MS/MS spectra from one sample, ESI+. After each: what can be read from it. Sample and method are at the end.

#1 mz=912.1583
(119.908,44)  (135.116,286)[C10H15+]
(153.126,92)  (184.071,86)[C7H10N3O3+]
(210.120,50)  (214.102,47)
(283.017,142)  (294.120,48)
(294.140,44)  (340.002,999)
(423.678,54)  (486.046,52)
(763.773,55)  (776.015,52)
(814.637,49)
Best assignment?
Tentatively 3-Hydroxy-3-methylglutaryl-CoA, CC(O)(CC(=O)O)CC(=O)SCCNC(=O)CCNC(=O)C(O)C(C)(C)COP(=O)(O)OP(=O)(O)OCC1OC(n2cnc3c(N)ncnc32)C(O)C1OP(=O)(O)O or a related isomer (C27H44N7O20P3S, [M+H]+). (p = 0.52). Elutes at 20.2 min.
Possible structures for C27H44N7O20P3S [M+H]+ (probability): 36% 3-Hydroxy-3-methylglutaryl-CoA, CC(O)(CC(=O)O)CC(=O)SCCNC(=O)CCNC(=O)C(O)C(C)(C)COP(=O)(O)OP(=O)(O)OCC1OC(n2cnc3c(N)ncnc32)C(O)C1OP(=O)(O)O; 64% none of these

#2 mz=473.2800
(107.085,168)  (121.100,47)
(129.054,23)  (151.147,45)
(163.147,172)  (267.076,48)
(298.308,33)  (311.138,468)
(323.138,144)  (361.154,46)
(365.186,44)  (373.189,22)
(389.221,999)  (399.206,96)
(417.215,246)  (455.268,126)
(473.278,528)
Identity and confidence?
Low-mass fragments fit 163.147 C12H19+, 107.085 C8H11+. Tentative formulas, best first: C28H42O4P+ (score 0.09, explains 97%). Elutes at 21.2 min.

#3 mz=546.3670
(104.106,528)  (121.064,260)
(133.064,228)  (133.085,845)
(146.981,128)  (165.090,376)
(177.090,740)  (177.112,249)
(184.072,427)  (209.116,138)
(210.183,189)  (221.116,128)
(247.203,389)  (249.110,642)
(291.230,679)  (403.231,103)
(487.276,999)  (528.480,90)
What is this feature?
Low-mass fragments fit 104.106 C5H14NO+. Elutes at 22.6 min.

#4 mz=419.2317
(129.090,65)  (130.093,70)
(135.080,999)[C9H11O+]  (147.080,124)[C10H11O+]
(148.083,88)  (203.141,182)[C14H19O+]
(204.145,158)  (221.149,146)
(260.207,79)  (300.202,71)
(303.227,344)  (307.106,104)[C16H20O4P+]
(330.246,157)  (345.122,113)
(345.238,169)  (363.168,327)[C20H28O4P+ (C4H8 lost)]
(373.305,113)  (419.232,634)[C24H36O4P+ (precursor)]
What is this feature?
Best ion formula, uncertain: C24H36O4P+. May be an in-source fragment. (p = 0.51). Elutes at 20.7 min.

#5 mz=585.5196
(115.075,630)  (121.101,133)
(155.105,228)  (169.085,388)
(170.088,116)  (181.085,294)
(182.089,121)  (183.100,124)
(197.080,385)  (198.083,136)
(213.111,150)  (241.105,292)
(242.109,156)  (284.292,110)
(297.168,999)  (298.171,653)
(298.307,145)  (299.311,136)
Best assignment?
Low-mass fragments fit 121.101 C9H13+. Elutes at 25.6 min.

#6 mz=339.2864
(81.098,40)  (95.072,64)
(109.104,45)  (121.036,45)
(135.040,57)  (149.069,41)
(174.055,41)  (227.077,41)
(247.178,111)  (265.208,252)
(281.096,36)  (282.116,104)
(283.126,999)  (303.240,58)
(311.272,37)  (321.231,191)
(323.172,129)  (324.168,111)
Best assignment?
Best ion formula, uncertain: C21H39O3+. This scan alone may not settle the call. Some main peaks are unassigned, so the spectrum may be mixed. Elutes at 25.0 min.

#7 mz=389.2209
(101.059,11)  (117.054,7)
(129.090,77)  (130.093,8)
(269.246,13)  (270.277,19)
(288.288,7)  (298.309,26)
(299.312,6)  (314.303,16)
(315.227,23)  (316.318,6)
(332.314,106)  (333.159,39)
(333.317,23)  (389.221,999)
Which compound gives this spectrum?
Neutral losses: C4H8 to 333.159. Low-mass fragments fit 117.054 C5H9O3+. Elutes at 21.2 min.

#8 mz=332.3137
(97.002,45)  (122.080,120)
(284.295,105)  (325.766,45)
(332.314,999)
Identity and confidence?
Best ion formula, uncertain: C19H42NO3+. Elutes at 24.4 min.

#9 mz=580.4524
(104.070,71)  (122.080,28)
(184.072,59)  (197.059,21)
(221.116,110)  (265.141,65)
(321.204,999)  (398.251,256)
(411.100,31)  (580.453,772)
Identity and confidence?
Tentative formulas, best first: C34H62NO6+ (score 0.85, explains 95%). Under C34H62NO6+: peaks explained: 398.251 C21H36NO6+, 321.204 C19H29O4+, 265.141 C15H21O4+, 221.116 C13H17O3+. Elutes at 20.8 min.

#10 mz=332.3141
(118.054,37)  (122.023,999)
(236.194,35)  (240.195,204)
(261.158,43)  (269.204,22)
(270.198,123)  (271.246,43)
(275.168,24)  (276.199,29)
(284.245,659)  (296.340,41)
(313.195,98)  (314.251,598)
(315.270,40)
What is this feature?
Best ion formula, uncertain: C19H42NO3+. This scan alone may not settle the call. Elutes at 20.5 min.

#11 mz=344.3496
(101.059,39)  (270.277,171)[C17H36NO+ (C4H10O lost)]
(288.288,999)[C17H38NO2+ (C4H8 lost)]  (344.349,204)[C21H46NO2+ (precursor)]
What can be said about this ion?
Best ion formula, uncertain: C21H46NO2+. (p = 0.51). Elutes at 21.8 min.

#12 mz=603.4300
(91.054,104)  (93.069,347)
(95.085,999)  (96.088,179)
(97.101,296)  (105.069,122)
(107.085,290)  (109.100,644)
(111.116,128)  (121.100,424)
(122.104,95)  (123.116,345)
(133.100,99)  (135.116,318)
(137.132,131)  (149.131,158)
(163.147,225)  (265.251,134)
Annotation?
Low-mass fragments fit 163.147 C12H19+, 149.131 C11H17+, 137.132 C10H17+, 135.116 C10H15+, 133.100 C10H13+, 123.116 C9H15+, 121.100 C9H13+, 111.116 C8H15+, 109.100 C8H13+, 107.085 C8H11+, 105.069 C8H9+, 97.101 C7H13+, 95.085 C7H11+, 93.069 C7H9+, 91.054 C7H7+. Elutes at 25.2 min.

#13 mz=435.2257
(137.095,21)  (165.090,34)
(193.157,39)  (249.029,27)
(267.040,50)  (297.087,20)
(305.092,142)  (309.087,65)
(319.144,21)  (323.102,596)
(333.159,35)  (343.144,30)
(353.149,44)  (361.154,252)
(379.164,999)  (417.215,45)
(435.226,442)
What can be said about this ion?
Neutral losses: C4H8 to 379.164. Tentative formulas, best first: C24H36O5P+ (score 0.36, explains 97%). Elutes at 20.2 min.

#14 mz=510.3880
(104.106,999)[C5H14NO+]  (124.999,35)
(184.072,178)[C5H15NO4P+]  (510.387,276)[C26H57NO6P+ (precursor)]
Best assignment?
Probably LPC O-18:0, C26H56NO6P, as [M+H]+. (p = 0.75). Elutes at 23.3 min.

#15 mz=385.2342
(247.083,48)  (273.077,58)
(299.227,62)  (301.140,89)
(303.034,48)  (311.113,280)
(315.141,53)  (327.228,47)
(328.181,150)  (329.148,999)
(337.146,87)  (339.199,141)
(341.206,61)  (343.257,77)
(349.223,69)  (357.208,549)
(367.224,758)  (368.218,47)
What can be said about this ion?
Best ion formula, uncertain: C24H33O4+. Elutes at 20.2 min.

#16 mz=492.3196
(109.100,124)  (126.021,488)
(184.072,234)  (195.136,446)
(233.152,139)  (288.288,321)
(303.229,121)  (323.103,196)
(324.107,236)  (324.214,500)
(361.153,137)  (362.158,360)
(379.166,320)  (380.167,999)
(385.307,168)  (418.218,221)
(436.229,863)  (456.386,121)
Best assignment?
Best ion formula, uncertain: C28H47NO4P+. Another ion of the same compound would help confirm this. Elutes at 21.6 min.

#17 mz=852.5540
(115.074,38)  (184.072,999)[C5H15NO4P+]
(286.988,44)  (653.543,85)[C36H78O7P+]
Identity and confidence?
Best ion formula, uncertain: C43H83NO13P+. This scan alone may not settle the call. (p = 0.67). Elutes at 24.5 min.

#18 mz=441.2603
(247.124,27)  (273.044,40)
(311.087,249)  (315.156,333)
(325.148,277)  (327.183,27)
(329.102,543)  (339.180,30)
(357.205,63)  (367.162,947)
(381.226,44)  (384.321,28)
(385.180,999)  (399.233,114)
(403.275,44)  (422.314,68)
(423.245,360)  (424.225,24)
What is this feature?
The ion is C27H37O5+. This scan alone may not settle the call. Some main peaks are unassigned, so the spectrum may be mixed. Elutes at 20.5 min.

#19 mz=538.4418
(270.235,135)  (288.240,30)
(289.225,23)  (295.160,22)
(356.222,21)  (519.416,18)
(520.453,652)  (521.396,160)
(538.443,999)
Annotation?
Best ion formula, uncertain: C32H60NO5+. This scan alone may not settle the call. Elutes at 25.6 min.

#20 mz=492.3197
(126.021,119)  (163.110,195)[C11H15O+]
(177.089,108)  (225.999,66)
(249.148,264)  (270.277,999)[C17H36NO+]
(310.199,81)  (311.786,66)
(320.329,525)[C22H42N+]  (324.108,128)
(338.338,261)[C22H44NO+]  (379.190,122)[C20H30NO4P+•]
(380.160,195)  (380.199,180)
(418.219,88)  (418.303,101)
(436.227,117)  (474.420,67)
What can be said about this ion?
Best ion formula, uncertain: C28H47NO4P+. Another ion of the same compound would help confirm this. (p = 0.69). Elutes at 25.0 min.

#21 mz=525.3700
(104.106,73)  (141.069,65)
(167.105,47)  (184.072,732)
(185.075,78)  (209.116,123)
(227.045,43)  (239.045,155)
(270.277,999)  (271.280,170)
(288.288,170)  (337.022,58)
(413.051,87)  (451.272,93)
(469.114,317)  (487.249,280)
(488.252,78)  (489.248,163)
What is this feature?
Low-mass fragments fit 141.069 C11H9+, 104.106 C5H14NO+. Elutes at 20.7 min.

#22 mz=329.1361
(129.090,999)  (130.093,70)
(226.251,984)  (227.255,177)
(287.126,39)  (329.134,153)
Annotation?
Best ion formula, uncertain: C19H21O5+. This scan alone may not settle the call. Elutes at 22.6 min.

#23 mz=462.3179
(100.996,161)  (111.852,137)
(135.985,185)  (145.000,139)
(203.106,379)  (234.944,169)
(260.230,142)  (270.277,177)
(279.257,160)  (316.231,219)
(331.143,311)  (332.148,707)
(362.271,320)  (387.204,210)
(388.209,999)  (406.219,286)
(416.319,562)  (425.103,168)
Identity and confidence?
Best ion formula, uncertain: C27H44NO5+. This scan alone may not settle the call. Elutes at 21.4 min.

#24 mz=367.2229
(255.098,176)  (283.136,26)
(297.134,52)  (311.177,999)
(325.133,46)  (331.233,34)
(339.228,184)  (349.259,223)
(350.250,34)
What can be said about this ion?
Neutral losses: CO to 339.228. Tentative formulas, best first: C24H31O3+ (score 0.26, explains 40%). Elutes at 20.0 min.

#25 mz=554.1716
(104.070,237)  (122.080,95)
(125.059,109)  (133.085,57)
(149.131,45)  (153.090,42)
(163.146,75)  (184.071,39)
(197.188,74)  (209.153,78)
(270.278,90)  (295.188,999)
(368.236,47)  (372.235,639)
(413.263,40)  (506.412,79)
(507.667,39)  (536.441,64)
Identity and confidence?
Low-mass fragments fit 163.146 C12H19+, 133.085 C6H13O3+, 122.080 C4H12NO3+, 104.070 C4H10NO2+. Elutes at 21.3 min.

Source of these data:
Source: Homo sapiens
Mass spectrometer: LTQ Orbitrap Velos
Preparation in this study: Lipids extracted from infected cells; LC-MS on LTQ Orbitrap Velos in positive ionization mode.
Material: cells
Treatment: icSARS-CoV infection
Method: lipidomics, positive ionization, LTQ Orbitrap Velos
Strain: 2B4
Time: 0 h post-infection
Dose: MOI 5
Study: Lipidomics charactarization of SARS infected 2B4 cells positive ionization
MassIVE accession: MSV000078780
